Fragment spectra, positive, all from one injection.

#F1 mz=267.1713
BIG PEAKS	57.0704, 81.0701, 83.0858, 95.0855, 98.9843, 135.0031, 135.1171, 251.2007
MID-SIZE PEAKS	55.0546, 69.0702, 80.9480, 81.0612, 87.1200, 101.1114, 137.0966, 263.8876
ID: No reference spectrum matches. No formula scored well. Small ions: 137.0966 C9H13O+, 135.1171 C10H15+, 95.0855 C7H11+, 83.0858 C6H11+, 81.0701 C6H9+, 69.0702 C5H9+, 57.0704 C4H9+, 55.0546 C4H7+. Elutes at 5.4 min.

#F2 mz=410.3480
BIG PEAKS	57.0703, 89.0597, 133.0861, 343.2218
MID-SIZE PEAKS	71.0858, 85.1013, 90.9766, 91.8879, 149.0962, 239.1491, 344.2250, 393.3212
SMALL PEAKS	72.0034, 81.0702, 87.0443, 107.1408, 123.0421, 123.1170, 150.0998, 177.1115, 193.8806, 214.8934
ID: Tentatively 2-[2-[2-[2-(2-undecoxyethoxy)ethoxy]ethoxy]ethoxy]ethanol, CCCCCCCCCCCOCCOCCOCCOCCOCCO or a related isomer (C21H44O6, [M+NH4]+). Class: Organooxygen compounds. Estimated probability 0.57. Elutes at 5.7 min.
Structure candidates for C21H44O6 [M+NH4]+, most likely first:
  57% 2-[2-[2-[2-(2-undecoxyethoxy)ethoxy]ethoxy]ethoxy]ethanol, CCCCCCCCCCCOCCOCCOCCOCCOCCO
  43% none of these
Annotated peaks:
  393.3212 = C21H45O6+ loss of NH3
  239.1491 = C10H23O6+
  149.0962 = C10H13O+
  123.1170 = C9H15+
  87.0443 = C4H7O2+
  85.1013 = C6H13+
  81.0702 = C6H9+
  71.0858 = C5H11+
  57.0703 = C4H9+

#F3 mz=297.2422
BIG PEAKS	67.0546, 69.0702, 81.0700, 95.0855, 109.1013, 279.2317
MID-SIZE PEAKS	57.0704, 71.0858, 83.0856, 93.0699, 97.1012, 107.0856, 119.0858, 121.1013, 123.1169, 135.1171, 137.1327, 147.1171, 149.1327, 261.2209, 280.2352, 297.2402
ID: A weak lead: FA 18:1;O2, C18H34O4, [M+H-H2O]+. Estimated probability 0.55. Elutes at 5.8 min.
Annotated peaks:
  297.2402 = C18H33O3+ (precursor)
  279.2317 = C18H31O2+ loss of H2O
  261.2209 = C18H29O+ loss of 2 H2O
  149.1327 = C11H17+
  147.1171 = C11H15+
  137.1327 = C10H17+
  135.1171 = C10H15+
  123.1169 = C9H15+
  121.1013 = C9H13+
  119.0858 = C9H11+
  109.1013 = C8H13+
  107.0856 = C8H11+
  97.1012 = C7H13+
  95.0855 = C7H11+
  93.0699 = C7H9+
  83.0856 = C6H11+
  81.0700 = C6H9+
  71.0858 = C5H11+
  69.0702 = C5H9+
  67.0546 = C5H7+
  57.0704 = C4H9+

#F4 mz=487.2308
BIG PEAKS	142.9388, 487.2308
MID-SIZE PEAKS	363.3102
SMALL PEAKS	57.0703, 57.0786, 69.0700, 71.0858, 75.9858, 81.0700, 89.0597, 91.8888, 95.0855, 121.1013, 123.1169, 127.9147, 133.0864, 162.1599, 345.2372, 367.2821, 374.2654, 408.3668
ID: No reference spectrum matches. No formula scored well. Small ions: 162.1599 C7H20N3O+, 133.0864 C6H13O3+, 123.1169 C9H15+, 121.1013 C9H13+, 95.0855 C7H11+, 89.0597 C4H9O2+, 81.0700 C6H9+, 71.0858 C5H11+, 69.0700 C5H9+, 57.0703 C4H9+. Elutes at 6.0 min.

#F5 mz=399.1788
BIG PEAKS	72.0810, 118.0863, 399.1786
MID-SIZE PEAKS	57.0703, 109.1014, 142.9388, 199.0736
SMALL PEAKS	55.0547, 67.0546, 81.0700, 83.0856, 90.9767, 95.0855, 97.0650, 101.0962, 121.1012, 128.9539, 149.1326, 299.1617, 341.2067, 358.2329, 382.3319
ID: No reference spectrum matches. No formula scored well. Small ions: 149.1326 C11H17+, 121.1012 C9H13+, 118.0863 C5H12NO2+, 109.1014 C8H13+, 101.0962 C6H13O+, 97.0650 C6H9O+, 95.0855 C7H11+, 83.0856 C6H11+, 81.0700 C6H9+, 72.0810 C4H10N+, 67.0546 C5H7+, 57.0703 C4H9+, 55.0547 C4H7+. Elutes at 5.8 min.

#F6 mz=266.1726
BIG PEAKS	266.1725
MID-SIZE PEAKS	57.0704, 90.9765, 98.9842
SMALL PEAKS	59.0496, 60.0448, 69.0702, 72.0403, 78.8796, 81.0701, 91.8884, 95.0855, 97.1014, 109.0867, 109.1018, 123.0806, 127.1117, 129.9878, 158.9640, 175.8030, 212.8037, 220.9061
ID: C13H25NNaO3+; most likely C13H25NO3 as [M+Na]+. No structure assigned. Class: Fatty Acyls. This ion alone may not settle the call. Estimated probability 0.90. Elutes at 5.8 min.
Annotated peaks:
  266.1725 = C13H25NNaO3+ (precursor)
  127.1117 = C8H15O+
  123.0806 = C8H11O+
  109.1018 = C8H13+
  97.1014 = C7H13+
  95.0855 = C7H11+
  81.0701 = C6H9+
  69.0702 = C5H9+
  60.0448 = C2H6NO+
  59.0496 = C3H7O+
  57.0704 = C4H9+

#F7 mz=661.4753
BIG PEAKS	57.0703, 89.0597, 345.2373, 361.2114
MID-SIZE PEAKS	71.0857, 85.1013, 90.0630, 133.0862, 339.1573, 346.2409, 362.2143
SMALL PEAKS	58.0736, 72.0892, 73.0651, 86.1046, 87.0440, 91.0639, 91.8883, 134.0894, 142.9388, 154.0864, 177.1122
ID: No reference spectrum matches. No formula scored well. Small ions: 154.0864 C8H12NO2+, 133.0862 C6H13O3+, 89.0597 C4H9O2+, 87.0440 C4H7O2+, 85.1013 C6H13+, 73.0651 C4H9O+, 71.0857 C5H11+, 57.0703 C4H9+. Elutes at 6.0 min.

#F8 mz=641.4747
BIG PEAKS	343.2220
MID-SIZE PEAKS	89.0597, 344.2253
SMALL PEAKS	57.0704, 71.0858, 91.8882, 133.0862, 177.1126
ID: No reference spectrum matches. No formula scored well. Small ions: 133.0862 C6H13O3+, 89.0597 C4H9O2+. Elutes at 6.1 min.

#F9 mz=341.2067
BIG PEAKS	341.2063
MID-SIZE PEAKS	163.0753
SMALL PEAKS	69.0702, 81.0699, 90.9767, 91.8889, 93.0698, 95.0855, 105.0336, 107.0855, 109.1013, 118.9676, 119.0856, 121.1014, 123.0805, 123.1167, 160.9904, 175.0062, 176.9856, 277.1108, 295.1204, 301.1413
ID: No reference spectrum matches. No formula scored well. Small ions: 123.1167 C9H15+, 123.0805 C8H11O+, 121.1014 C9H13+, 119.0856 C9H11+, 109.1013 C8H13+, 107.0855 C8H11+, 95.0855 C7H11+, 93.0698 C7H9+, 81.0699 C6H9+, 69.0702 C5H9+. Elutes at 5.8 min.

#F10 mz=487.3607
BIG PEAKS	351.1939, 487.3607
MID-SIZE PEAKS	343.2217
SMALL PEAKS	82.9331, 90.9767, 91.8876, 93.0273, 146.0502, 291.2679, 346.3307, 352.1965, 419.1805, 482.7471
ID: Ion formula C25H52NaO7+; adduct and structure open. This ion alone may not settle the call. Elutes at 6.2 min.

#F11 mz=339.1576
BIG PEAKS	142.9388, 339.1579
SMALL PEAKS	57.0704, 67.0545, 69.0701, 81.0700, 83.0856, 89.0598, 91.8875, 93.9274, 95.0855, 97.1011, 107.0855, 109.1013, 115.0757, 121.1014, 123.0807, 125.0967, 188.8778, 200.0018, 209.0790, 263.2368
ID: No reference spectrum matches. No formula scored well. Small ions: 121.1014 C9H13+, 95.0855 C7H11+, 89.0598 C4H9O2+, 69.0701 C5H9+. Elutes at 6.0 min.

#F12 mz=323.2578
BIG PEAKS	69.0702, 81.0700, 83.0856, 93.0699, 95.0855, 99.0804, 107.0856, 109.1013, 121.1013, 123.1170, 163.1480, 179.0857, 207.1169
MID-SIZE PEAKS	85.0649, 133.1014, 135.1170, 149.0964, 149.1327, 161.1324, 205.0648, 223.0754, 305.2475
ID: Ion formula C20H35O3+; adduct and structure open. Estimated probability 1.00. Elutes at 5.4 min.
Annotated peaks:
  305.2475 = C20H33O2+ loss of H2O
  163.1480 = C12H19+
  161.1324 = C12H17+
  149.1327 = C11H17+
  149.0964 = C10H13O+
  135.1170 = C10H15+
  133.1014 = C10H13+
  123.1170 = C9H15+
  121.1013 = C9H13+
  109.1013 = C8H13+
  107.0856 = C8H11+
  99.0804 = C6H11O+
  95.0855 = C7H11+
  93.0699 = C7H9+
  85.0649 = C5H9O+
  83.0856 = C6H11+
  81.0700 = C6H9+
  69.0702 = C5H9+

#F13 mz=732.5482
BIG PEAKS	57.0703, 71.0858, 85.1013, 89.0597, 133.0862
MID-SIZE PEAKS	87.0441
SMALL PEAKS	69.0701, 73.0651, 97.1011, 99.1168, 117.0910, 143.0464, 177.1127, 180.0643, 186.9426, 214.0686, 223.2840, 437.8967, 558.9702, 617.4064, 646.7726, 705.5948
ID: C36H78NO13+; most likely C36H74O13 as [M+NH4]+. No structure assigned. Class: Organooxygen compounds. Estimated probability 0.90. Elutes at 5.6 min.
Structure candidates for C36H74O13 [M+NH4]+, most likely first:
  46% CCCCCCCCCCCCOCCOCCOCCOCCOCCOCCOCCOCCOCCOCCOCCOCCO
  54% none of these
Annotated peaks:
  177.1127 = C8H17O4+
  133.0862 = C6H13O3+
  117.0910 = C6H13O2+
  99.1168 = C7H15+
  89.0597 = C4H9O2+
  87.0441 = C4H7O2+
  85.1013 = C6H13+
  73.0651 = C4H9O+
  71.0858 = C5H11+
  69.0701 = C5H9+
  57.0703 = C4H9+

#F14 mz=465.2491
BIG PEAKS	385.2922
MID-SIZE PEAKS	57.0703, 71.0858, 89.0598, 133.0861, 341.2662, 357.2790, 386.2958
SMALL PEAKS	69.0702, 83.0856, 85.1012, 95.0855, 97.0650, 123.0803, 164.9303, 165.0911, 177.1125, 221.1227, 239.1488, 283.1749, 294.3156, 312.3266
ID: C20H42NaO8S+; most likely C20H42O8S as [M+Na]+. No structure assigned. This ion alone may not settle the call. Estimated probability 0.78. Elutes at 6.0 min.
Annotated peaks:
  385.2922 = C20H42NaO5+ loss of SO3
  341.2662 = C18H38NaO4+
  177.1125 = C8H17O4+
  133.0861 = C6H13O3+
  89.0598 = C4H9O2+
  85.1012 = C6H13+
  71.0858 = C5H11+
  57.0703 = C4H9+

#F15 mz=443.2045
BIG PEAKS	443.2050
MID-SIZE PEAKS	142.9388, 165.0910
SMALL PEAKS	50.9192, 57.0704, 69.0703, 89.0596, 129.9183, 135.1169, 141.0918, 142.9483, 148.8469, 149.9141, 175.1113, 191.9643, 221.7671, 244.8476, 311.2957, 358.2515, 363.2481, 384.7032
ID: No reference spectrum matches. No formula scored well. Losses from the precursor: SO3 to 363.2481. Small ions: 135.1169 C10H15+, 89.0596 C4H9O2+, 69.0703 C5H9+, 57.0704 C4H9+. Elutes at 6.0 min.

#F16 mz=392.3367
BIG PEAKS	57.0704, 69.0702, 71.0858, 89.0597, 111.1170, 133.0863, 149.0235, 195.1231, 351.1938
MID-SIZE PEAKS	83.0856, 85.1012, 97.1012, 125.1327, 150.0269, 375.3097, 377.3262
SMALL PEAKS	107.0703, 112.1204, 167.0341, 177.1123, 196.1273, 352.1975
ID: C21H46NO5+; most likely C21H42O5 as [M+NH4]+. No structure assigned. Class: Organooxygen compounds. Estimated probability 0.91. Elutes at 5.9 min.
Annotated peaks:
  375.3097 = C21H43O5+ loss of NH3
  195.1231 = C8H19O5+
  125.1327 = C9H17+
  111.1170 = C8H15+
  107.0703 = C4H11O3+
  97.1012 = C7H13+
  85.1012 = C6H13+
  83.0856 = C6H11+
  71.0858 = C5H11+
  69.0702 = C5H9+
  57.0704 = C4H9+

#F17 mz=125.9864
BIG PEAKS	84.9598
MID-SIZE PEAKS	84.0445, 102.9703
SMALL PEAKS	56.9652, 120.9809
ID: Likely calcium adduct ion: CaC3H4NO2+. Estimated probability 0.65. Elutes at 5.4 min.

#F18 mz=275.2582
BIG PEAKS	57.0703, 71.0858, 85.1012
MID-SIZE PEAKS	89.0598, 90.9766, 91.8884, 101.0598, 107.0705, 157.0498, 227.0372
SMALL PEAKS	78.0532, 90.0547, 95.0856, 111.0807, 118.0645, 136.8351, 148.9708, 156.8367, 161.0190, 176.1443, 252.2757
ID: [M+H]+ of C16H34O3; probably 2-(2-dodecoxyethoxy)ethanol, CCCCCCCCCCCCOCCOCCO or a near isomer. Class: Organooxygen compounds. Estimated probability 0.73. Elutes at 5.8 min.
Structure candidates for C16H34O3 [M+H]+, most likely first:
  73% 2-(2-dodecoxyethoxy)ethanol, CCCCCCCCCCCCOCCOCCO
  27% none of these
Annotated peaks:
  111.0807 = C7H11O+
  107.0705 = C4H11O3+
  101.0598 = C5H9O2+
  95.0856 = C7H11+
  85.1012 = C6H13+
  71.0858 = C5H11+
  57.0703 = C4H9+

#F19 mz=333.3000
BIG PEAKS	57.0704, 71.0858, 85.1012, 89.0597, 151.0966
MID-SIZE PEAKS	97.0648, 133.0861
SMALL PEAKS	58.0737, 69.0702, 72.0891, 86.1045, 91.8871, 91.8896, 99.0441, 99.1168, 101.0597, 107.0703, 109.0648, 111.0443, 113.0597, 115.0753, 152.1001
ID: Tentatively 2-[2-(2-tridecoxyethoxy)ethoxy]ethanol, CCCCCCCCCCCCCOCCOCCOCCO or a related isomer (C19H40O4, [M+H]+). Class: Organooxygen compounds. Estimated probability 0.63. Elutes at 6.0 min.
Structure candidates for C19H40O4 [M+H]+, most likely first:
  63% 2-[2-(2-tridecoxyethoxy)ethoxy]ethanol, CCCCCCCCCCCCCOCCOCCOCCO
  4% 2-[2-[2-(11-methyldodecoxy)ethoxy]ethoxy]ethanol, CC(C)CCCCCCCCCCOCCOCCOCCO
  33% none of these
Annotated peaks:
  151.0966 = C6H15O4+
  115.0753 = C6H11O2+
  113.0597 = C6H9O2+
  109.0648 = C7H9O+
  101.0597 = C5H9O2+
  97.0648 = C6H9O+
  85.1012 = C6H13+
  71.0858 = C5H11+
  69.0702 = C5H9+
  57.0704 = C4H9+

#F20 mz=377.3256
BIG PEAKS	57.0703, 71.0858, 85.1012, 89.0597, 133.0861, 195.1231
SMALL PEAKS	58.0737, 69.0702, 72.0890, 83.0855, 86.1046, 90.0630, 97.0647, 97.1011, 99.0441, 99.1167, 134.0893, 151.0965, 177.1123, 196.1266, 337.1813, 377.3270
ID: Tentatively 2-[2-[2-(2-tridecoxyethoxy)ethoxy]ethoxy]ethanol, CCCCCCCCCCCCCOCCOCCOCCOCCO or a related isomer (C21H44O5, [M+H]+). Class: Organooxygen compounds. Estimated probability 0.57. Elutes at 6.0 min.
Structure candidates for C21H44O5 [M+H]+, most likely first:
  57% 2-[2-[2-(2-tridecoxyethoxy)ethoxy]ethoxy]ethanol, CCCCCCCCCCCCCOCCOCCOCCOCCO
  43% none of these
Annotated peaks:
  377.3270 = C21H45O5+ (precursor)
  195.1231 = C8H19O5+
  151.0965 = C6H15O4+
  99.1167 = C7H15+
  99.0441 = C5H7O2+
  97.1011 = C7H13+
  97.0647 = C6H9O+
  85.1012 = C6H13+
  83.0855 = C6H11+
  71.0858 = C5H11+
  69.0702 = C5H9+
  57.0703 = C4H9+

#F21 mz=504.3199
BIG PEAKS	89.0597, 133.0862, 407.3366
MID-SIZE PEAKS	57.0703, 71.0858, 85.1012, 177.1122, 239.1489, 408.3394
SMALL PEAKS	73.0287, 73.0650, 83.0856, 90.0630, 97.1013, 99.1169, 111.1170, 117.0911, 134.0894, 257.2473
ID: [M+NH4]+ of C22H46O9S; probably C12-alkyl-5-ethoxy-sulfate, CCCCCCCCCCCCOCCOCCOCCOCCOCCOS(=O)(=O)O or a near isomer. Class: Organic sulfuric acids and derivatives. Estimated probability 0.72. Elutes at 6.0 min.
Structure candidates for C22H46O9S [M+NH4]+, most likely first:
  72% C12-alkyl-5-ethoxy-sulfate, CCCCCCCCCCCCOCCOCCOCCOCCOCCOS(=O)(=O)O
  28% none of these
Annotated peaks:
  407.3366 = C22H47O6+ loss of H3NO3S
  257.2473 = C16H33O2+
  239.1489 = C10H23O6+
  177.1122 = C8H17O4+
  133.0862 = C6H13O3+
  97.1013 = C7H13+
  89.0597 = C4H9O2+
  85.1012 = C6H13+
  73.0650 = C4H9O+
  71.0858 = C5H11+
  57.0703 = C4H9+

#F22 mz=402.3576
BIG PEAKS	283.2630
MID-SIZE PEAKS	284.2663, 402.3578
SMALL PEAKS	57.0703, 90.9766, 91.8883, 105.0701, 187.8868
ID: Tentatively 2-hexadecanoyloxyethyl-bis(2-hydroxyethyl)-methylazanium, CCCCCCCCCCCCCCCC(=O)OCC[N+](C)(CCO)CCO or a related isomer (C23H48NO4, [M]+). Estimated probability 0.69. Elutes at 5.3 min.
Structure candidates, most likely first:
  69% 2-hexadecanoyloxyethyl-bis(2-hydroxyethyl)-methylazanium, CCCCCCCCCCCCCCCC(=O)OCC[N+](C)(CCO)CCO as [M]+
  5% 2-[2-[2-(methylamino)ethoxy]ethoxy]ethyl hexadecanoate, CCCCCCCCCCCCCCCC(=O)OCCOCCOCCNC as [M+H]+
  26% none of these
Annotated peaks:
  402.3578 = C23H48NO4+ (precursor)
  283.2630 = C18H35O2+

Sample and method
Source: Homo sapiens
Acquired on: Q Exactive
Material: stool
Method: positive mode, Q Exactive
Clinical group: schizophrenia
Title: Schizophrenia and aging study
